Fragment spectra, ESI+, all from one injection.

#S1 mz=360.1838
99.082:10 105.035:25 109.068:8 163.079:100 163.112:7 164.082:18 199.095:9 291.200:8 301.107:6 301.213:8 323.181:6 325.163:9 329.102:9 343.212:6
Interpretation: Ion formula probably C20H26NO5+. Much of the strong signal is not assigned to this ion. RT = 3.5 min

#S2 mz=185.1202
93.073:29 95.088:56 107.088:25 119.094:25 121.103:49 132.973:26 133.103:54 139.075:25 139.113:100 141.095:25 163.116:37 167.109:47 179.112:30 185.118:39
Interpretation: Ion formula probably C10H17O3+. Much of the strong signal is not assigned to this ion. RT = 3.5 min

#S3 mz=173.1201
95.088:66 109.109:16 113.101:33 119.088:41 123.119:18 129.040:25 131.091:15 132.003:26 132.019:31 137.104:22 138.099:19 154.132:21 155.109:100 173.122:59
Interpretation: Mass differences fit H2O to 155.109, 3 H2O to 119.088. Formula candidates: C9H17O3+ 0.63. If right, neutral C9H16O3, [M+H]+. Under C9H17O3+: peaks explained: 155.109 C9H15O2+, 119.088 C9H11+, 95.088 C7H11+. RT = 3.6 min

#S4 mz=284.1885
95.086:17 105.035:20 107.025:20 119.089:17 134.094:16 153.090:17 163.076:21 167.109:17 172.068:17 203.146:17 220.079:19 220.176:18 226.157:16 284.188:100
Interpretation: Ion formula probably C15H26NO4+. A better scan would help confirm this. RT = 3.6 min

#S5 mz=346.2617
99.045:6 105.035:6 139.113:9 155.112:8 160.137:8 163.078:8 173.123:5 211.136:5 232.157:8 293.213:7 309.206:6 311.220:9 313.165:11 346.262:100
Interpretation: Ion formula probably C18H36NO5+. A better scan would help confirm this. RT = 3.6 min

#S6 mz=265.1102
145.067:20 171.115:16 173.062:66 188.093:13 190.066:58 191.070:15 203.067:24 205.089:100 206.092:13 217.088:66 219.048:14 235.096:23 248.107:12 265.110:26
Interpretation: Ion formula probably C14H17O5+. RT = 3.6 min.
Fragment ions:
  m/z 265.110 C14H17O5+ precursor
  m/z 235.096 C13H15O4+ loss of CH2O
  m/z 217.088 C13H13O3+ loss of CH4O2
  m/z 205.089 C12H13O3+ loss of C2H4O2
  m/z 173.062 C11H9O2+ loss of C3H8O3
  m/z 145.067 C10H9O+

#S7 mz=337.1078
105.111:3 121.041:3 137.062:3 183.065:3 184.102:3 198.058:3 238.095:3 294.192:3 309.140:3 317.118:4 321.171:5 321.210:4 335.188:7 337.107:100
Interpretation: The ion is C18H18NaO5+. Another ion of the same compound would help confirm this. RT = 3.6 min

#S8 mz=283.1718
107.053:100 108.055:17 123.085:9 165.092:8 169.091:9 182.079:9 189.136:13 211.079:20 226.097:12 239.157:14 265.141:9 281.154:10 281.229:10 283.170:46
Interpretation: Ion formula probably C19H23O2+. A better scan would help confirm this. Much of the strong signal is not assigned to this ion. RT = 3.7 min

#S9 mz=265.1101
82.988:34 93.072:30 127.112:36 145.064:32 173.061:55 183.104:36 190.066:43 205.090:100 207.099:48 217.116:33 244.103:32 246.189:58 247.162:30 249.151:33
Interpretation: Ion formula probably C14H17O5+. A better scan would help confirm this. Much of the strong signal is not assigned to this ion. RT = 3.7 min

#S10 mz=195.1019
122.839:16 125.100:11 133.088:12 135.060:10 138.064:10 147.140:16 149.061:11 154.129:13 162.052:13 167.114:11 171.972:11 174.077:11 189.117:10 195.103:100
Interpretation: Ion formula probably C11H15O3+. A better scan would help confirm this. RT = 3.7 min

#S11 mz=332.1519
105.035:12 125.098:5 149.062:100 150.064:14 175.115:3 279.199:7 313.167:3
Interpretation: [M+NH4]+ of C18H18O5; probably Diethylene glycol dibenzoate, O=C(OCCOCCOC(=O)c1ccccc1)c1ccccc1 or a near isomer. Likely class: Benzene and substituted derivatives. RT = 3.7 min.
Structure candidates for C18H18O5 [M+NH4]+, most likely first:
  Diethylene glycol dibenzoate, O=C(OCCOCCOC(=O)c1ccccc1)c1ccccc1 (0.46)
  not listed (0.54)
Fragment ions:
  m/z 149.062 C9H9O2+
  m/z 125.098 C8H13O+
  m/z 105.035 C7H5O+

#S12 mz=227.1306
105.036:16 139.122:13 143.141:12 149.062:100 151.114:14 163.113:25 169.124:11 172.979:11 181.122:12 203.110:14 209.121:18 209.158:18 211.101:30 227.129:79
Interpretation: Ion formula probably C12H19O4+. RT = 3.7 min.
Fragment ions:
  m/z 227.129 C12H19O4+ precursor
  m/z 169.124 C10H17O2+ loss of C2H2O2
  m/z 163.113 C11H15O+ loss of CH2O2 + H2O
  m/z 151.114 C10H15O+ loss of C2H4O3
  m/z 149.062 C9H9O2+ loss of C3H10O2
  m/z 105.036 C7H5O+

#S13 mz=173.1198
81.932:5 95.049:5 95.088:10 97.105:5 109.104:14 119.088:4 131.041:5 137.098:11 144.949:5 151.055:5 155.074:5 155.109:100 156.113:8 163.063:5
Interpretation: C9H17O3+; most likely C9H16O3 as [M+H]+. No structure assigned. A better scan would help confirm this. RT = 3.7 min.
Structure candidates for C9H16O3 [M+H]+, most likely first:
  Hexacyclonate, O=C(O)CC1(CO)CCCCC1 (0.20)
  6-(2-hydroxybutyl)oxan-2-one, CCC(O)CC1CCCC(=O)O1 (0.07)
  FA 9:1+1O, O=CCCCCCCCC(=O)O (0.07)
  8-oxo-nonanoic acid, CC(=O)CCCCCCC(=O)O (0.06)
  not listed (0.60)
Fragment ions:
  m/z 155.109 C9H15O2+ loss of H2O
  m/z 137.098 C9H13O+ loss of 2 H2O
  m/z 119.088 C9H11+ loss of 3 H2O
  m/z 95.049 C6H7O+ loss of C3H10O2

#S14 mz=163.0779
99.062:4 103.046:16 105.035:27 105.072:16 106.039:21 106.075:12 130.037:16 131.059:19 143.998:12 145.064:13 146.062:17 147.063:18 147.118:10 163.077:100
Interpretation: Ion formula probably C10H11O2+. A better scan would help confirm this. RT = 3.7 min

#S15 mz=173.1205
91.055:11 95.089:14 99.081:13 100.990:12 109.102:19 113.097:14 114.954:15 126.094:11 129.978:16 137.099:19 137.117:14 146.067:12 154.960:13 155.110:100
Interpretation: Mass differences fit H2O to 155.110, 2 H2O to 137.099. Fragments with one fitting formula: 126.094 C7H12NO+. RT = 3.7 min

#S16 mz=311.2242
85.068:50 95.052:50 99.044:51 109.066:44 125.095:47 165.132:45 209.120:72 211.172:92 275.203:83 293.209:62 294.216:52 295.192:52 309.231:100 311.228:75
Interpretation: Ion formula probably C18H31O4+. Much of the strong signal is not assigned to this ion. RT = 3.8 min

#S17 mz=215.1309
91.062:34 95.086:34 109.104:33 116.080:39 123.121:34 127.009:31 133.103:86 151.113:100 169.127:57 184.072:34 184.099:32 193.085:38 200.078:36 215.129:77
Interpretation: Mass differences fit CH2O2 to 169.127, CH2O2 + H2O to 151.113. RT = 3.8 min

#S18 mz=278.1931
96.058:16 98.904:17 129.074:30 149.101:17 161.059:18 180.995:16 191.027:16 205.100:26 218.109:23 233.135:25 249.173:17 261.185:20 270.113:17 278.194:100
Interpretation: Ion formula probably C20H24N+. Much of the strong signal is not assigned to this ion. RT = 3.8 min

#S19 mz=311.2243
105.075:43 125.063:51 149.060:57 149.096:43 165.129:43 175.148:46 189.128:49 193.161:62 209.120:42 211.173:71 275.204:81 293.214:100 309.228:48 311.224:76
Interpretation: Ion formula probably C18H31O4+. Much of the strong signal is not assigned to this ion. RT = 3.8 min

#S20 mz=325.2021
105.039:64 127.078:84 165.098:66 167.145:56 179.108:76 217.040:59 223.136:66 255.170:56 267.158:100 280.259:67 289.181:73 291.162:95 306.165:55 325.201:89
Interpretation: Ion formula probably C18H29O5+. A better scan would help confirm this. RT = 3.8 min

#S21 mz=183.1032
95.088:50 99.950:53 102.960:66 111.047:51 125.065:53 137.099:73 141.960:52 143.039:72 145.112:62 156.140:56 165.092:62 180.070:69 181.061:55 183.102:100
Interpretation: The ion is C10H15O3+. Much of the strong signal is not assigned to this ion. RT = 3.8 min

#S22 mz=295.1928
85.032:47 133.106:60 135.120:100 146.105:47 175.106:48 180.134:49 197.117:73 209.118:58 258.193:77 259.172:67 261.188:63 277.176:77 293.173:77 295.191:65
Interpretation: Ion formula probably C17H27O4+. A better scan would help confirm this. RT = 3.9 min

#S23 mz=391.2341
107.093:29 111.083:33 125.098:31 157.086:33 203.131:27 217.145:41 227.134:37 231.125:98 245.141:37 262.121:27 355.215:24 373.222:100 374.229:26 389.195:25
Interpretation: Ion formula probably C19H35O8+. RT = 3.9 min.
Fragment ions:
  m/z 373.222 C19H33O7+ loss of H2O
  m/z 355.215 C19H31O6+ loss of 2 H2O
  m/z 245.141 C12H21O5+
  m/z 231.125 C11H19O5+
  m/z 217.145 C11H21O4+
  m/z 203.131 C10H19O4+
  m/z 157.086 C8H13O3+
  m/z 125.098 C8H13O+
  m/z 111.083 C7H11O+

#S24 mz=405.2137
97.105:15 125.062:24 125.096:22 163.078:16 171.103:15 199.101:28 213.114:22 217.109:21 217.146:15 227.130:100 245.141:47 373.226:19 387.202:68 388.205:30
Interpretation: Ion formula probably C19H33O9+. RT = 3.9 min.
Fragment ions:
  m/z 387.202 C19H31O8+ loss of H2O
  m/z 245.141 C12H21O5+
  m/z 227.130 C12H19O4+
  m/z 217.146 C11H21O4+
  m/z 217.109 C10H17O5+
  m/z 213.114 C11H17O4+
  m/z 171.103 C9H15O3+
  m/z 163.078 C10H11O2+
  m/z 125.096 C8H13O+
  m/z 125.062 C7H9O2+

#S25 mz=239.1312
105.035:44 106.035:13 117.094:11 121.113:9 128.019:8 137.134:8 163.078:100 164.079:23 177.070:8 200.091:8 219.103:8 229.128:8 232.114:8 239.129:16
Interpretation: C13H19O4+; most likely C13H18O4 as [M+H]+. No structure assigned. Likely class: Benzene and substituted derivatives. A better scan would help confirm this. RT = 4.0 min.
Structure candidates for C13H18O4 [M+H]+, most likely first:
  1-(2-hydroxypropoxy)propan-2-yl benzoate, CC(O)COCC(C)OC(=O)c1ccccc1 (0.30)
  3-(3-hydroxypropoxy)propyl benzoate, O=C(OCCCOCCCO)c1ccccc1 (0.11)
  2-(2-hydroxypropoxy)propyl benzoate, CC(O)COC(C)COC(=O)c1ccccc1 (0.05)
  1-(1-hydroxypropan-2-yloxy)propan-2-yl benzoate, CC(CO)OCC(C)OC(=O)c1ccccc1 (0.05)
  2-(1-hydroxypropan-2-yloxy)propyl benzoate, CC(CO)OC(C)COC(=O)c1ccccc1 (0.03)
  not listed (0.46)
Fragment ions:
  m/z 239.129 C13H19O4+ precursor
  m/z 163.078 C10H11O2+ loss of C3H8O2
  m/z 137.134 C10H17+
  m/z 105.035 C7H5O+

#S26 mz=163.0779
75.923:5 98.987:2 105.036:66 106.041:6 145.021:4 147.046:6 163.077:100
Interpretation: The ion is C10H11O2+. A better scan would help confirm this. RT = 4.0 min

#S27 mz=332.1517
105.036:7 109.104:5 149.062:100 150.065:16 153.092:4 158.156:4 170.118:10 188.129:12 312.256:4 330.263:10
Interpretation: Ion formula probably C18H22NO5+. RT = 4.0 min.
Structure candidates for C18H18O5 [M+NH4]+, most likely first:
  Diethylene glycol dibenzoate, O=C(OCCOCCOC(=O)c1ccccc1)c1ccccc1 (0.11)
  not listed (0.89)
Fragment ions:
  m/z 170.118 C9H16NO2+
  m/z 149.062 C9H9O2+
  m/z 105.036 C7H5O+

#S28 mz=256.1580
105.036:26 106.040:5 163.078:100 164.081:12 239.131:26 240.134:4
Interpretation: C13H22NO4+; most likely C13H18O4 as [M+NH4]+. No structure assigned. Likely class: Benzene and substituted derivatives. A better scan would help confirm this. RT = 4.0 min.
Fragment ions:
  m/z 239.131 C13H19O4+ loss of NH3
  m/z 163.078 C10H11O2+ loss of C3H11NO2

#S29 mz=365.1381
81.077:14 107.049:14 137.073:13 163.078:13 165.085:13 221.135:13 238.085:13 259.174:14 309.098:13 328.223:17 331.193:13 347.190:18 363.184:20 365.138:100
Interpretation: The ion is C20H22NaO5+. Another ion of the same compound would help confirm this. Much of the strong signal is not assigned to this ion. RT = 4.0 min

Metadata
Source: Homo sapiens
MS platform: maXis
Preparation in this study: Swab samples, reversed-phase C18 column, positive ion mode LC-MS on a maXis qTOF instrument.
Method: C18 column, positive mode, maXis
Material: skin swab, foot
Project: Surferbiome Morocco
